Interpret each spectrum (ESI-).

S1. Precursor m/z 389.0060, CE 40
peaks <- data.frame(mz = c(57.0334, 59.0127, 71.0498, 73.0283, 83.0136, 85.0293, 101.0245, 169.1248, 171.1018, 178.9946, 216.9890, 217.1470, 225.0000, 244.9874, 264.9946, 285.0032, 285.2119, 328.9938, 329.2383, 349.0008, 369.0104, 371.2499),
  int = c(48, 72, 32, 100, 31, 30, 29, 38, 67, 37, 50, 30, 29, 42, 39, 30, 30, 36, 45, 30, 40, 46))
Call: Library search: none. Formula: undetermined. The spectrum may be mixed. Eluted at 5.9 min.

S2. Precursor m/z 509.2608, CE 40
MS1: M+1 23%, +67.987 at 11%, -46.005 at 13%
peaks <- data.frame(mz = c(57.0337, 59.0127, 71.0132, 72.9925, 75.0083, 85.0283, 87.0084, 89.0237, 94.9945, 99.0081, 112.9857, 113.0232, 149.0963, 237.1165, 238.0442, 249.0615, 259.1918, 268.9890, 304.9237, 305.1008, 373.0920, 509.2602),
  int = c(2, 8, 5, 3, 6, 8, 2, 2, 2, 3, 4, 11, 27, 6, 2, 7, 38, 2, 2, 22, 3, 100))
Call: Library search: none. Formula: undetermined. Eluted at 5.8 min.

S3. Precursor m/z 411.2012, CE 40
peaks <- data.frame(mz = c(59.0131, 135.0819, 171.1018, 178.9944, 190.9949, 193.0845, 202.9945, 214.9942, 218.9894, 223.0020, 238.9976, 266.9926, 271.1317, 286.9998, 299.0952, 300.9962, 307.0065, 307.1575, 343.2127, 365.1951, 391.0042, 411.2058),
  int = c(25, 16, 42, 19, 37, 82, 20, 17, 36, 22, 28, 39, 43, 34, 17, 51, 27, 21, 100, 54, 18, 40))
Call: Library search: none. Formula: undetermined. The spectrum may be mixed. Eluted at 5.8 min.

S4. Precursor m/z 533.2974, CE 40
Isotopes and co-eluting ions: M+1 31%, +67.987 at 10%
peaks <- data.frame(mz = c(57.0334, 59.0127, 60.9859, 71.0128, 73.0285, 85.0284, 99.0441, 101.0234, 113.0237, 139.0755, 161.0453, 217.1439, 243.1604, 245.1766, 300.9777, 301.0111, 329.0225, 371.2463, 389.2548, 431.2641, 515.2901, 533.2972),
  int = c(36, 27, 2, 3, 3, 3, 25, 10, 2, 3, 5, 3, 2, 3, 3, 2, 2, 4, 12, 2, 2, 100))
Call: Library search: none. Tentative formulas, best first: C27H41N4O7- (score 0.19, explains 88%). Eluted at 5.8 min.

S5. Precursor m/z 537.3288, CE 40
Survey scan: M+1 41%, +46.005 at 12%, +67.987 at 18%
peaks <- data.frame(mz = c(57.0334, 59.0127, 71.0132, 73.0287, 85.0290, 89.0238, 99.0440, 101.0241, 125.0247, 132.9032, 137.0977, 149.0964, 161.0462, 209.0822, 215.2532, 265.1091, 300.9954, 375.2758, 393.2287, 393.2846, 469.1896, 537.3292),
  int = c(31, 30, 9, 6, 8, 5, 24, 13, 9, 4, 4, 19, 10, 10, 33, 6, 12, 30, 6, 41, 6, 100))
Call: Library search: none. Formula: undetermined. Eluted at 5.8 min.

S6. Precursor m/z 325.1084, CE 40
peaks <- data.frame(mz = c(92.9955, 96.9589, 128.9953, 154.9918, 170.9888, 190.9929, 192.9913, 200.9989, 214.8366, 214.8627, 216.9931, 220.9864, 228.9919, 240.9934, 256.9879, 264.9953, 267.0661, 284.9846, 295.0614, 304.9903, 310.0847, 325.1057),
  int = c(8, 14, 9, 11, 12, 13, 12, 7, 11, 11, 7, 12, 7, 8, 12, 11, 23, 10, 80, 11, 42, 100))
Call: Ion C19H17O5-, likely [M-H]- of C19H18O5; structure open. The spectrum may be mixed. Eluted at 5.8 min.

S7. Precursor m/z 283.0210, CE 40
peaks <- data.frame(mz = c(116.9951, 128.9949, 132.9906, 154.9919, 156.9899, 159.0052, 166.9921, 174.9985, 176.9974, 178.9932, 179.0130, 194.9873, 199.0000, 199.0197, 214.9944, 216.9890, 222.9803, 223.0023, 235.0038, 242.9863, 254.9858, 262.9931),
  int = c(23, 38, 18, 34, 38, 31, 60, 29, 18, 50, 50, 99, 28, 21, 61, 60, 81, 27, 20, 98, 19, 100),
  label = c("C5F3- loss of C3H6F4O3", NA, "C5F3O- loss of C3H6F4O2", NA, "C4HF4O2- loss of C4H5F3O", NA, NA, "C5HF6- loss of C3H5FO3", "C4H2F5O2- loss of C4H4F2O", "C4HF6O- loss of C4H5FO2", "C4H4F5O2- loss of C4H2F2O", "C4HF6O2- loss of C4H5FO", NA, "C4H5F6O2- loss of C4HFO", "C4H2F7O2- loss of C4H4O", "C7F7- loss of CH6O3", NA, NA, NA, NA, NA, NA))
Call: Ion formula probably C8H6F7O3-. Estimated probability 0.56. The spectrum may be mixed. Eluted at 5.7 min.

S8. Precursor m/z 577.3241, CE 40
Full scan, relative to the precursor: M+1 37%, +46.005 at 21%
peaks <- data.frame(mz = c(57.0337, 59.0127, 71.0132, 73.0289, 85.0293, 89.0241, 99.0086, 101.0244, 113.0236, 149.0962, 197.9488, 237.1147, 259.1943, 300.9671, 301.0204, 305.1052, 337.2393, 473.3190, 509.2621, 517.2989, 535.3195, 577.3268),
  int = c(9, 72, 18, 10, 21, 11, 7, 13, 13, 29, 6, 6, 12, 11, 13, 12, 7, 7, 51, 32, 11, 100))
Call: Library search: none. Tentative formulas, best first: C29H45N4O8- (score 0.18, explains 87%). Losses from the precursor: C2H4O2 to 517.2989. Eluted at 5.8 min.

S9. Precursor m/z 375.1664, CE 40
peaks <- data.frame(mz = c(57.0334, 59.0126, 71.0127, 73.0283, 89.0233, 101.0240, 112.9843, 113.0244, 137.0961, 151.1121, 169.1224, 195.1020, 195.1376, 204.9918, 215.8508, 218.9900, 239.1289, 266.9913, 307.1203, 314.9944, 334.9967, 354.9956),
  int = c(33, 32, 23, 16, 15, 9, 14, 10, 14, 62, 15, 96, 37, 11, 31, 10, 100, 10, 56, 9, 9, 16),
  label = c("C3H5O-", "C2H3O2-", "C3H3O2-", "C3H5O2-", "C3H5O3-", "C4H5O3-", NA, "C5H5O3-", "C9H13O-", "C10H15O-", "C10H17O2-", "C11H15O3- loss of C6H12O6", "C12H19O2- loss of C5H8O7", NA, NA, NA, NA, NA, NA, NA, NA, NA))
Call: Ion formula C17H27O9-; adduct and structure open. Estimated probability 0.97. The spectrum may be mixed. Eluted at 5.8 min.

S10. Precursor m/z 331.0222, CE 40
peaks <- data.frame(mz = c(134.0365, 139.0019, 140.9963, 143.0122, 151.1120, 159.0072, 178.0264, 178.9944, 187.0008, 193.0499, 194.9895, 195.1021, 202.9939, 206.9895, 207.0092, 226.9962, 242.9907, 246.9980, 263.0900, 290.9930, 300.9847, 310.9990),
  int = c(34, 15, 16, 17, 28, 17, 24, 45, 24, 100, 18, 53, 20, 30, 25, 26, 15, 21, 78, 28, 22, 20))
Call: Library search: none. Formula: undetermined. The spectrum may be mixed. Eluted at 5.7 min.

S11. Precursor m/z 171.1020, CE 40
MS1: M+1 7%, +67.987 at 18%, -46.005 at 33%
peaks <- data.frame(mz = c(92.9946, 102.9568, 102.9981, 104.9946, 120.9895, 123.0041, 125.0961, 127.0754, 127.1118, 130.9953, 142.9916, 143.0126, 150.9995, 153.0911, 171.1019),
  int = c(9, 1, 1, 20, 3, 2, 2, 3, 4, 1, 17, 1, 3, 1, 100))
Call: Ion formula probably C9H15O3-. Possibly formed in the source. Eluted at 5.9 min.

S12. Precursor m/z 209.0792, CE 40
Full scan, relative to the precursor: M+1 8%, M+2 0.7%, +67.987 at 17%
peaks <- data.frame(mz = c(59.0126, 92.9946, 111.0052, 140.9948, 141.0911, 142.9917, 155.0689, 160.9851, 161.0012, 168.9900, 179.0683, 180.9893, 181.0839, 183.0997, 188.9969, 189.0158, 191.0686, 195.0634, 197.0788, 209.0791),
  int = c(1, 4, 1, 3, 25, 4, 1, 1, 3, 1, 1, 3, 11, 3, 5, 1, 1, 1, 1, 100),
  label = c("C2H3O2- acetate or sugar cross-ring ion", "C3H2NaO2- loss of C6H12O2", NA, NA, "C8H13O2- from *CCCCCCCC(=O)O", NA, NA, NA, NA, NA, NA, NA, "C8H14NaO3- loss of CO", NA, NA, NA, NA, "C8H12NaO4- loss of CH2", NA, "precursor"))
Call: [M+Na-2H]- of C9H16O4, probably Azelaic acid, O=C(O)CCCCCCCC(=O)O. Likely class: Fatty Acyls. This ion alone may not settle the call. Estimated probability 0.85. Eluted at 5.8 min.

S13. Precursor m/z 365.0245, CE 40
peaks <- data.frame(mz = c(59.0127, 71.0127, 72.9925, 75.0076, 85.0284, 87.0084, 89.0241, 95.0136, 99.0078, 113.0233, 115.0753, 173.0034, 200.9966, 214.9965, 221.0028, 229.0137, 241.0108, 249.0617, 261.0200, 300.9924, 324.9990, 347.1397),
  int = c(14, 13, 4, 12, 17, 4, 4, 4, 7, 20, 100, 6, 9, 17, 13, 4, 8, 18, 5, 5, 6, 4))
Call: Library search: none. Formula: undetermined. The spectrum may be mixed. Eluted at 5.7 min.

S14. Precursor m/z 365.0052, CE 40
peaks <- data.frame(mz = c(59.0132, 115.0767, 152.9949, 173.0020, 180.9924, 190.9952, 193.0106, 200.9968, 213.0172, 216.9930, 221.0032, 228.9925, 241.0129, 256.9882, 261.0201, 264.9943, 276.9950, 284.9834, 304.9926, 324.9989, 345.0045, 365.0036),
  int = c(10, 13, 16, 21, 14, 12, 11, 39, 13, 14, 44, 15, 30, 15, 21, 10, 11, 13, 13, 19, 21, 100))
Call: Likely metal adduct ion. Estimated probability 0.58. The spectrum may be mixed. Eluted at 5.9 min.

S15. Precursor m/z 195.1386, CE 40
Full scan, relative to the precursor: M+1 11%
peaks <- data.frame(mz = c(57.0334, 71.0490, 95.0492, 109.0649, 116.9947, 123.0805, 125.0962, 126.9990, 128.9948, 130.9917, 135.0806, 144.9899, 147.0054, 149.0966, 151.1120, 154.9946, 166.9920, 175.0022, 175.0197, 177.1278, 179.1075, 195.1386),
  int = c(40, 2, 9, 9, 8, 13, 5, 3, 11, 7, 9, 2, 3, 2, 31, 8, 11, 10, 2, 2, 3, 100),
  label = c("C3H5O- loss of C9H14O", "C4H7O- loss of C8H12O", "C6H7O- loss of C6H12O", "C7H9O- loss of C5H10O", NA, "C8H11O- loss of C4H8O", "C8H13O- loss of C4H6O", NA, NA, NA, "C9H11O- loss of C3H8O", NA, NA, "C10H13O- loss of C2H6O", "C10H15O- loss of C2H4O", NA, NA, NA, NA, "C12H17O- loss of H2O", "C11H15O2- loss of CH4", "precursor"))
Call: Ion C12H19O2-, likely [M-H]- of C12H20O2; structure open. Estimated probability 0.75. Eluted at 5.8 min.

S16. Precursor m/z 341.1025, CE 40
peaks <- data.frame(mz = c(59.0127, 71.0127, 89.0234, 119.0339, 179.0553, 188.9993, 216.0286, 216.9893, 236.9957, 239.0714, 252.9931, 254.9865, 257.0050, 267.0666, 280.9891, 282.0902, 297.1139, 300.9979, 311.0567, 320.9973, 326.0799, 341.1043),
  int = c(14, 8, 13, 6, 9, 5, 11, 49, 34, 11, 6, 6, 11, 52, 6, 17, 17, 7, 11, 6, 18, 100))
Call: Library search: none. Formula: undetermined. The spectrum may be mixed. Eluted at 5.8 min.

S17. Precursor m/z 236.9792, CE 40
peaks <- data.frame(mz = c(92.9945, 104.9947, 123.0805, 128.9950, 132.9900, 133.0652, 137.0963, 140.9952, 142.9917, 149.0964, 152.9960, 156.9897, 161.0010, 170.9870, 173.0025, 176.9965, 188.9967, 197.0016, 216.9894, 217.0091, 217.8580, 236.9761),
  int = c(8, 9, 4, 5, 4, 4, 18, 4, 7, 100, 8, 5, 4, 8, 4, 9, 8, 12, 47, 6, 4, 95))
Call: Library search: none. Formula: undetermined. The spectrum may be mixed. Eluted at 5.7 min.

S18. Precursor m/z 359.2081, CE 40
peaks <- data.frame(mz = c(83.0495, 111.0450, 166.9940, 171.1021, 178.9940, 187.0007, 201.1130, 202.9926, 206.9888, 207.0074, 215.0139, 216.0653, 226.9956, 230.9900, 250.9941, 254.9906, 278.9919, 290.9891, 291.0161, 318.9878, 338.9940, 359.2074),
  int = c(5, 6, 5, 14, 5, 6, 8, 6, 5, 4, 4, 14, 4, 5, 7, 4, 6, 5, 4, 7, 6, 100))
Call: Ion formula probably C18H31O7-. The spectrum may be mixed. Eluted at 5.8 min.

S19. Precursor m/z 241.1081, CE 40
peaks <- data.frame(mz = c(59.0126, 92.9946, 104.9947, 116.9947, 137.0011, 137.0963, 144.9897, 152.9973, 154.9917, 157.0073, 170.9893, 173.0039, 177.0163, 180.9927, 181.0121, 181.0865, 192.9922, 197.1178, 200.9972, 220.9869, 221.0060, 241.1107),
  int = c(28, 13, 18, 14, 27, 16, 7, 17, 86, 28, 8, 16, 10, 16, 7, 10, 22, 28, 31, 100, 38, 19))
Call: Ion formula probably C12H17O5-. This ion alone may not settle the call. Much of the strong signal is not assigned to this ion. The spectrum may be mixed. Eluted at 5.7 min.

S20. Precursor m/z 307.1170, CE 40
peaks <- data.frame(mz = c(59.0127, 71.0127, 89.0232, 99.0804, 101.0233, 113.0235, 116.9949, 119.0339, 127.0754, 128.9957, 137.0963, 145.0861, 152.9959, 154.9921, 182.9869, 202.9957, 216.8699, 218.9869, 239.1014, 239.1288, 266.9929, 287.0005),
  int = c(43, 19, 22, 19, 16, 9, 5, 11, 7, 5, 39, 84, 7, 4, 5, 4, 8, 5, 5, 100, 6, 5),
  label = c("C2H3O2-", "C3H3O2-", "C3H5O3-", "C6H11O-", "C4H5O3-", "C5H5O3- loss of C9H15NaO3", NA, "C4H7O4- loss of C10H13NaO2", "C7H11O2- loss of C7H9NaO4", NA, "C9H13O- loss of C5H7NaO5", "C7H13O3- loss of C7H7NaO3", NA, NA, NA, NA, NA, NA, NA, NA, NA, NA))
Call: Ion C14H20NaO6-, likely [M-H+HCOONa]- of C13H20O4; structure open. This ion alone may not settle the call. Estimated probability 0.88. The spectrum may be mixed. Eluted at 5.7 min.

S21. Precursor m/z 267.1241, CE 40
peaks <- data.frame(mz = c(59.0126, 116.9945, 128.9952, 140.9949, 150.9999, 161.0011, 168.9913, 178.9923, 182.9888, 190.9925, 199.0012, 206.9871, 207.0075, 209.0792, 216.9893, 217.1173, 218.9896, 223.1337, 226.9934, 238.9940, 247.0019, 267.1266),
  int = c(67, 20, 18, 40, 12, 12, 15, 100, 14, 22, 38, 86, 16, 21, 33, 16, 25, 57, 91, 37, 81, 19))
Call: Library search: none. Formula: undetermined. Losses from the precursor: CO2 to 223.1337. The spectrum may be mixed. Eluted at 5.9 min.

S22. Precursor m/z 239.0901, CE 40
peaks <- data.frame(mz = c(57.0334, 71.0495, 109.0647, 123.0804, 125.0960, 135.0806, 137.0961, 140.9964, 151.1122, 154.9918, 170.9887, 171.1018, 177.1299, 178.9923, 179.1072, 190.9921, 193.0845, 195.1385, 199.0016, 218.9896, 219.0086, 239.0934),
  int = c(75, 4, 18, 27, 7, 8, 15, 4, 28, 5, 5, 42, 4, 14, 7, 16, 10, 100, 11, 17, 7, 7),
  label = c("C3H5O- loss of C7H11NaO4", NA, "C7H9O- loss of C3H7NaO4", "C8H11O- loss of C2H5NaO4", "C8H13O- loss of C2H3NaO4", "C9H11O- loss of CH5NaO4", "C9H13O- loss of CH3NaO4", NA, NA, NA, NA, "C9H15O3- loss of CHNaO2", NA, NA, NA, NA, NA, NA, NA, NA, NA, NA))
Call: Ion formula probably C10H16NaO5-. This ion alone may not settle the call. Estimated probability 0.85. The spectrum may be mixed. Eluted at 5.9 min.

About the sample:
Source: Triticum aestivum
Instrument: Thermo Q Exactive HF-X Orbitrap
Preparation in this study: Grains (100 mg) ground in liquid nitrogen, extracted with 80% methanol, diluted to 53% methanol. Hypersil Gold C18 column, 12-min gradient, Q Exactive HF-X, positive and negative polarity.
Run details: strain: Zhengmai 7698; method: negative polarity, C18; extract: 80% methanol; material: grain; cultivar: ZM7698
Data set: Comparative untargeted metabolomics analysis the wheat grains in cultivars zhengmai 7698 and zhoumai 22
